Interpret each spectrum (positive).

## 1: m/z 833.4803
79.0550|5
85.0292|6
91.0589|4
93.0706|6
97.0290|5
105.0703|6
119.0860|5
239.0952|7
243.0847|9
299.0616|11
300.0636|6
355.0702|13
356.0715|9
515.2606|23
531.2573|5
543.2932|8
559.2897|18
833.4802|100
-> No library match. No formula scored well. Small ions: 119.0860 C9H11+, 105.0703 C8H9+, 97.0290 C5H5O2+. RT 11.0 min.

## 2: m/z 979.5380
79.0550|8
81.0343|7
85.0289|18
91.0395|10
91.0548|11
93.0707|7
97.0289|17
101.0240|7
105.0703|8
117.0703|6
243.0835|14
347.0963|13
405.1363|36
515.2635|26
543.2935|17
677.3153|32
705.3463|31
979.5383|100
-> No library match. No formula scored well. Small ions: 117.0703 C9H9+, 105.0703 C8H9+, 97.0289 C5H5O2+, 91.0548 C7H7+, 91.0395 C3H7O3+, 85.0289 C4H5O2+. RT 11.2 min.

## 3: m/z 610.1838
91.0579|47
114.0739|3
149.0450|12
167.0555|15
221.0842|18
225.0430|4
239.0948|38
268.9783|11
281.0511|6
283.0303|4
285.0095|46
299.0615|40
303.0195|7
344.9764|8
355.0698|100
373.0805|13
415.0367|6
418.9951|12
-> Reads as siloxane background ion. RT 11.3 min.

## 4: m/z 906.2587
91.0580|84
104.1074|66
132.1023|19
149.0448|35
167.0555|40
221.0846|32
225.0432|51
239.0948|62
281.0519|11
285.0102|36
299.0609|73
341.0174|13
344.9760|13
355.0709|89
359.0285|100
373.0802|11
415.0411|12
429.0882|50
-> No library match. No formula scored well. Small ions: 149.0448 C5H9O5+, 132.1023 C6H14NO2+, 104.1074 C5H14NO+. RT 11.7 min.

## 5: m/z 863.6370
140.9872|2
175.0740|5 [C9H12NaO2+]
219.1370|2
227.1041|38 [C13H16NaO2+]
230.2105|2
377.2446|3 [C24H34NaO2+]
403.2280|3 [C27H31O3+]
421.2361|24 [C25H34NaO4+]
439.2451|32 [C25H36NaO5+]
439.2976|2
447.3815|19 [C27H52NaO3+]
633.4779|3
647.4218|3
651.4979|27
827.6263|4
829.0522|2
845.6262|6 [C52H86NaO7+]
863.6371|100 [C52H88NaO8+ precursor]
-> Best ion formula, uncertain: C52H88NaO8+. RT 12.0 min.

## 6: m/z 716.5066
107.9306|1
127.0370|1 [C4H8NaO3+]
173.0433|1
205.2044|1
312.1521|1 [C23H20O+•]
312.1871|2 [C24H24+•]
318.2400|11 [C18H33NNaO2+]
328.3283|1
346.7383|1
388.2845|1 [C24H38NO3+]
413.7068|1
464.2967|3
475.1022|1
566.4539|1 [C35H61NNaO3+]
584.4668|11 [C35H63NNaO4+]
716.5067|100 [C40H71NNaO8+ precursor]
-> Best ion formula, uncertain: C40H71NNaO8+. Another ion of the same compound would help confirm this. RT 12.2 min.

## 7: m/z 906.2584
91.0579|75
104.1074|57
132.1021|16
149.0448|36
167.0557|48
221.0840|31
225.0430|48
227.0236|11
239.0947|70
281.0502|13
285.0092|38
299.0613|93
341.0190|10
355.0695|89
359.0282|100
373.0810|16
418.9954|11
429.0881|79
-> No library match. No formula scored well. Small ions: 149.0448 C5H9O5+, 132.1021 C6H14NO2+, 104.1074 C5H14NO+. RT 12.4 min.

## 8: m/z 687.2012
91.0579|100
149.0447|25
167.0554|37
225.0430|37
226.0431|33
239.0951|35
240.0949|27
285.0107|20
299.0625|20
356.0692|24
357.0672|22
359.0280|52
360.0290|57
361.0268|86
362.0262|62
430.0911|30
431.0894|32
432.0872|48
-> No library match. No formula scored well. Small ions: 149.0447 C5H9O5+. RT 12.5 min.

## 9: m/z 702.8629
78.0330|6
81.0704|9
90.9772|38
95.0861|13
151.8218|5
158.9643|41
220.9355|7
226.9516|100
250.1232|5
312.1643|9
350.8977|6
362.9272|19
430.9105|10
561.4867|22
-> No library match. No formula scored well. Small ions: 95.0861 C7H11+, 81.0704 C6H9+. RT 13.1 min.

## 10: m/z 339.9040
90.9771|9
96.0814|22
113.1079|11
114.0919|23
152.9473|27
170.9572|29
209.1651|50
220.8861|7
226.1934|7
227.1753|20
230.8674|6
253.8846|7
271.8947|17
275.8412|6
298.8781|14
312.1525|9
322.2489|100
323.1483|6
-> Reads as inorganic or metal-containing ion. This scan alone may not settle the call. RT 13.2 min.

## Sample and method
Organism listed for the study: Lingulodinium
Instrument: Q Exactive
This injection: method: positive mode; setting: coastal pier, red tide bloom; material: seawater dissolved organic matter (PPL extracted)
Dataset: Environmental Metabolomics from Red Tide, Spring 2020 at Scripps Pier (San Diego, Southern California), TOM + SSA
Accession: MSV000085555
